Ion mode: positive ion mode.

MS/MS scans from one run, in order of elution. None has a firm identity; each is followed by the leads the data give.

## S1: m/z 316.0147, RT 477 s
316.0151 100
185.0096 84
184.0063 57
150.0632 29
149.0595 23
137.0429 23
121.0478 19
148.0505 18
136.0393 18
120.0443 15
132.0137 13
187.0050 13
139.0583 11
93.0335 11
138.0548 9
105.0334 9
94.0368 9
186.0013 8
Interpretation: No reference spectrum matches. No formula scored well. Low-mass fragments fit 93.0335 C6H5O+.

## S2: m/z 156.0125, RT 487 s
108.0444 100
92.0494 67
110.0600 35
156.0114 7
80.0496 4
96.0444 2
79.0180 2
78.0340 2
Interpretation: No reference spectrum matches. No formula scored well. Low-mass fragments fit 108.0444 C6H6NO+, 92.0494 C6H6N+.

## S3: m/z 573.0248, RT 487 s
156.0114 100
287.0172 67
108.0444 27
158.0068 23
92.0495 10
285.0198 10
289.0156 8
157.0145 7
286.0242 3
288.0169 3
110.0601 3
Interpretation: The ion at 287.0172 would be the monomer if this is a proton-bound dimer. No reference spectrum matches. No formula scored well. Low-mass fragments fit 108.0444 C6H6NO+, 92.0495 C6H6N+.

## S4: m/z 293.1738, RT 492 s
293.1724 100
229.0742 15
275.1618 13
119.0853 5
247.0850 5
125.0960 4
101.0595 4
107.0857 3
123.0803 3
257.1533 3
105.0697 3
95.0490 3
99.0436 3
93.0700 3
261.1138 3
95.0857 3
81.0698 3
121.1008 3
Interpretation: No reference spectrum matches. No formula scored well. Neutral losses: 2 H2O to 257.1533. Low-mass fragments fit 125.0960 C8H13O+, 123.0803 C8H11O+, 121.1008 C9H13+, 119.0853 C9H11+, 107.0857 C8H11+, 105.0697 C8H9+, 95.0857 C7H11+, 93.0700 C7H9+, 81.0698 C6H9+.

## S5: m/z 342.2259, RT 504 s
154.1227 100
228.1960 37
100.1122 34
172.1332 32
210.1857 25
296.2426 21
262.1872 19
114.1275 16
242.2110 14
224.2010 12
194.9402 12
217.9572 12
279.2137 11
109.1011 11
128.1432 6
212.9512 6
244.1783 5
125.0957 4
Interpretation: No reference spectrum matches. Formula candidates: C18H32NO5+, score 0.10. Low-mass fragments fit 172.1332 C9H18NO2+, 154.1227 C9H16NO+, 128.1432 C8H18N+, 114.1275 C7H16N+, 109.1011 C8H13+, 100.1122 C6H14N+.

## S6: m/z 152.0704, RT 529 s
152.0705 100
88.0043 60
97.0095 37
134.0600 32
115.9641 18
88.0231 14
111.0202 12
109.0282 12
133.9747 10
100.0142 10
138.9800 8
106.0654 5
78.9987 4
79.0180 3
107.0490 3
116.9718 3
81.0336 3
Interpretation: Best ion formula, uncertain: C8H10NO2+.

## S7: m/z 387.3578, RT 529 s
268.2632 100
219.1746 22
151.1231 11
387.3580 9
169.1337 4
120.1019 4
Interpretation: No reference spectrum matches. Formula candidates: C22H47N2O3+, score 0.77. If right, neutral C22H46N2O3, [M+H]+. Assuming C22H47N2O3+: fragments: 268.2632 C17H34NO+, 169.1337 C9H17N2O+, 151.1231 C9H15N2+.

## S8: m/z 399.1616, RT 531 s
399.1624 100 C17H28NaO9+ (precursor)
381.3840 52
100.1120 35
227.0890 30 C9H16NaO5+
313.1248 27 C13H22NaO7+ (C4H6O2 lost)
295.1148 17 C13H20NaO6+
195.0625 15 C8H12NaO4+
281.0986 15 C12H18NaO6+
117.1385 11
371.0232 8
209.0784 8 C9H14NaO4+
364.3578 5
213.0731 5 C8H14NaO5+
154.0773 2
101.0597 1
85.1012 1
127.0365 1
83.0855 1
Interpretation: C17H28NaO9+; most likely C17H28O9 as [M+Na]+. No structure assigned. This scan alone may not settle the call. Confidence 0.78.
Possible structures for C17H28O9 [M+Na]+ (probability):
  0.14 COC(=O)CC(C)OC(=O)CC(C)OC(=O)CC(C)OC(=O)CC(C)O (in silico)
  0.86 something else

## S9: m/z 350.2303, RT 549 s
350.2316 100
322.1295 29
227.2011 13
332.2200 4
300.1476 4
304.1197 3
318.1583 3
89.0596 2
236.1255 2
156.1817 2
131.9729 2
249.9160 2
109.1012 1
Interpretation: Best ion formula, uncertain: C18H33NNaO4+. Another ion of the same compound would help confirm this.

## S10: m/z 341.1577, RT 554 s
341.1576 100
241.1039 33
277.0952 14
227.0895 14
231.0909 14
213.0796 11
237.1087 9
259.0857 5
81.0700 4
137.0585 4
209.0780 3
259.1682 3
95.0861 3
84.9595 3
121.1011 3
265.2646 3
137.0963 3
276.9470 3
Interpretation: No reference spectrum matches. No formula scored well. Low-mass fragments fit 137.0963 C9H13O+, 121.1011 C9H13+, 95.0861 C7H11+, 81.0700 C6H9+.

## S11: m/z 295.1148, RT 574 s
295.1146 100 C13H20NaO6+ (precursor)
209.0782 22 C9H14NaO4+ (C4H6O2 lost)
195.0625 19 C8H12NaO4+
277.2153 7
121.1010 4 C9H13+
93.0697 4 C7H9+
107.0853 4 C8H11+
95.0852 4 C7H11+
125.0959 3 C8H13O+
119.0853 3 C9H11+
81.0699 3 C6H9+
109.1013 3 C8H13+
135.1167 3 C10H15+
277.1803 2
249.1849 2
123.0802 2 C8H11O+
133.1010 2 C10H13+
79.0542 2 C6H7+
Interpretation: Best ion formula, uncertain: C13H20NaO6+. Confidence 0.85.

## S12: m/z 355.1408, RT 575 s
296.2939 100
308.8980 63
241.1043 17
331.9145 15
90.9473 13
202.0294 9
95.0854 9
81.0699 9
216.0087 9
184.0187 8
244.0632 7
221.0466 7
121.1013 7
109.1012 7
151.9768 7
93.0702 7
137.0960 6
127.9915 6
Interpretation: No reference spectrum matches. No formula scored well. Low-mass fragments fit 137.0960 C9H13O+, 121.1013 C9H13+, 109.1012 C8H13+, 95.0854 C7H11+, 93.0702 C7H9+, 81.0699 C6H9+.

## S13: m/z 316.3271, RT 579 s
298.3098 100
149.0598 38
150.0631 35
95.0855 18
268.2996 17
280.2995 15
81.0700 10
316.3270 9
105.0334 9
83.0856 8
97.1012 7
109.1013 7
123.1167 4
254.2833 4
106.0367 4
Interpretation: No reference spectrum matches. No formula scored well. Low-mass fragments fit 109.1013 C8H13+, 97.1012 C7H13+, 95.0855 C7H11+, 83.0856 C6H11+, 81.0700 C6H9+.

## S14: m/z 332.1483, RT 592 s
149.0597 100 C9H9O2+
119.0855 24 C9H11+
315.0249 17
105.0335 10 C7H5O+
273.0147 5
212.2376 4
Interpretation: Likely Diethylene glycol dibenzoate, O=C(OCCOCCOC(=O)c1ccccc1)c1ccccc1 or a close isomer (C18H18O5, [M+NH4]+). Class: Benzene and substituted derivatives. Confidence 0.82.
Possible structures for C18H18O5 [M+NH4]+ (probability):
  0.44 Diethylene glycol dibenzoate, O=C(OCCOCCOC(=O)c1ccccc1)c1ccccc1
  0.56 something else

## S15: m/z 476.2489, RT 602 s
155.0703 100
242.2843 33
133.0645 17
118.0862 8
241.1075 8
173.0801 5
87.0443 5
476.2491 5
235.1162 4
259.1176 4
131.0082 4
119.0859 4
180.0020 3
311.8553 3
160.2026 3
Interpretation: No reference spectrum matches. No formula scored well. Low-mass fragments fit 155.0703 C8H11O3+, 118.0862 C5H12NO2+.

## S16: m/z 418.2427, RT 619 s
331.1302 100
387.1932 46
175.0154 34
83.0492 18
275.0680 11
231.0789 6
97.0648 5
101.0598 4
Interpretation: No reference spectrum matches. No formula scored well. Low-mass fragments fit 97.0648 C6H9O+, 83.0492 C5H7O+.

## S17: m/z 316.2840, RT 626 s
150.0631 100
149.0598 94
81.0700 84 C6H9+
263.2369 78 C18H31O+ (2 H2O + NH3 lost)
95.0855 76 C7H11+
245.2262 75 C18H29+ (H9NO3 lost)
83.0856 72 C6H11+
97.1012 71 C7H13+
109.1012 59 C8H13+
280.2625 43 C18H34NO+ (2 H2O lost)
121.1014 34 C9H13+
298.2736 33 C18H36NO2+ (H2O lost)
133.1011 32 C10H13+
123.1169 31 C9H15+
111.1170 30 C8H15+
147.1167 29 C11H15+
260.1635 27
161.1324 27 C12H17+
Interpretation: Best ion formula, uncertain: C18H38NO3+. Confidence 0.86.

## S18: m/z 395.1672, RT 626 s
395.1672 100 C18H28NaO8+ (precursor)
309.1301 66 C14H22NaO6+ (C4H6O2 lost)
223.0943 33 C10H16NaO4+
195.0625 16 C8H12NaO4+
281.0983 8 C12H18NaO6+
295.1151 7 C13H20NaO6+
209.0784 2
223.0741 2
95.0853 1
Interpretation: C18H28NaO8+; most likely C18H28O8 as [M+Na]+. No structure assigned. Class: Carboxylic acids and derivatives. Confidence 0.81.
Possible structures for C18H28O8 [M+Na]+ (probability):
  0.15 CC1CCCC(=O)OC(C)CC(=O)OC(C)CC(=O)OC(C)CC(=O)O1 (in silico)
  0.85 something else

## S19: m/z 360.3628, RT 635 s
360.3625 100 C25H46N+ (precursor)
91.0542 38 C7H7+
268.2995 23 C18H38N+ (C7H8 lost)
163.0753 5
105.0334 2
135.1167 1
Interpretation: [M]+ of C25H46N; a weak lead is Cetalkonium, CCCCCCCCCCCCCCCC[N+](C)(C)Cc1ccccc1 or something close to it. Class: Benzene and substituted derivatives. Confidence 0.65.
Possible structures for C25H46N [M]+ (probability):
  0.65 Cetalkonium, CCCCCCCCCCCCCCCC[N+](C)(C)Cc1ccccc1
  0.05 benzyl(trihexyl)azanium, CCCCCC[N+](CCCCCC)(CCCCCC)Cc1ccccc1
  0.03 benzyl-ethyl-methyl-pentadecylazanium, CCCCCCCCCCCCCCC[N+](C)(CC)Cc1ccccc1
  0.27 something else

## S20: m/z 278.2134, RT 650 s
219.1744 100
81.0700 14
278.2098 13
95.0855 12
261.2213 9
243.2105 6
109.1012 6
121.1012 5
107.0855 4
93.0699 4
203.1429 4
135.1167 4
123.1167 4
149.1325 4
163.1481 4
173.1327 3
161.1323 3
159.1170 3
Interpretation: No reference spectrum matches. No formula scored well. Low-mass fragments fit 109.1012 C8H13+, 95.0855 C7H11+, 81.0700 C6H9+.

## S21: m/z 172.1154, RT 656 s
116.0528 100 C5H10NS+ (C4H8 lost)
148.9771 32
130.0609 17
130.9665 14
109.1011 11 C8H13+ (CH5NS lost)
148.9434 10
172.1151 9 C9H18NS+ (precursor)
89.9064 9
125.9609 6
107.9504 6
89.0711 3
130.9328 3
Interpretation: C9H18NS+; most likely C9H17NS as [M+H]+. No structure assigned. Confidence 0.72.
Possible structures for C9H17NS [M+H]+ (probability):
  0.09 CC1=NC(CC(C)C)SC1C
  0.03 CCC(C)CCCCN=C=S (in silico)
  0.88 something else

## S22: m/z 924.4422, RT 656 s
155.0702 100 C8H11O3+
83.0492 29 C5H7O+
169.0858 15 C9H13O3+
173.0807 13 C8H13O4+
87.0441 13 C4H7O2+
259.1176 13 C12H19O6+
241.1073 13 C12H17O5+
97.0649 12 C6H9O+
345.1531 8 C16H25O8+
183.1016 6 C10H15O3+
101.0599 6 C5H9O2+
255.1223 5 C13H19O5+
115.0755 3
431.1909 2
277.1274 2
Interpretation: Best ion formula, uncertain: C42H70NO21+. Confidence 0.68.

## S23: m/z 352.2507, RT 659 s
334.2408 100 C17H36NO3S+ (H2O lost)
124.0063 64 C2H6NO3S+
95.0855 44 C7H11+
352.2507 35 C17H38NO4S+ (precursor)
253.1949 34
81.0700 32 C6H9+
271.2055 30
109.1012 29 C8H13+
299.1997 29
123.1165 19 C9H15+
107.0853 14 C8H11+
93.0698 12 C7H9+
97.1011 12 C7H13+
317.2137 12 C17H33O3S+ (H2O + NH3 lost)
121.1012 12 C9H13+
317.2808 11
252.2679 11 C17H34N+ (H4O4S lost)
335.2933 10
Interpretation: C17H38NO4S+; most likely C17H37NO4S as [M+H]+. No structure assigned. Class: Organic sulfonic acids and derivatives. Confidence 0.90.
Possible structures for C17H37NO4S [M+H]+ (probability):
  0.30 Capnine, CC(C)CCCCCCCCCCCC(O)C(N)CS(=O)(=O)O
  0.08 CCCCCCCCCCCCCCC(O)C(N)CS(=O)(=O)O (in silico)
  0.62 something else

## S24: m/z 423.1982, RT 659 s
423.1995 100 C20H32NaO8+ (precursor)
223.0943 43 C10H16NaO4+
323.1464 40 C15H24NaO6+
309.1300 18 C14H22NaO6+
320.2949 17
337.1621 16 C16H26NaO6+ (C4H6O2 lost)
209.0783 10 C9H14NaO4+
237.1103 9 C11H18NaO4+
195.0628 5 C8H12NaO4+
251.1263 5 C12H20NaO4+
180.9896 3
95.0859 3 C7H11+
81.0698 2 C6H9+
109.1010 1
123.0416 1
323.0898 1
219.1762 1
109.0261 1
Interpretation: Best ion formula, uncertain: C20H32NaO8+. Confidence 0.79.

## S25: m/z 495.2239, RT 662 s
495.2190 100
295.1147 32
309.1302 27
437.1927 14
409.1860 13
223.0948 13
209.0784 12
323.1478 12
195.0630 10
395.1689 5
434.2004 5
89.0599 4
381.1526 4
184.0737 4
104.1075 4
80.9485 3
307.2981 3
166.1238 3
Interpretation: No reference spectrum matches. No formula scored well. Low-mass fragments fit 104.1075 C5H14NO+, 89.0599 C4H9O2+.
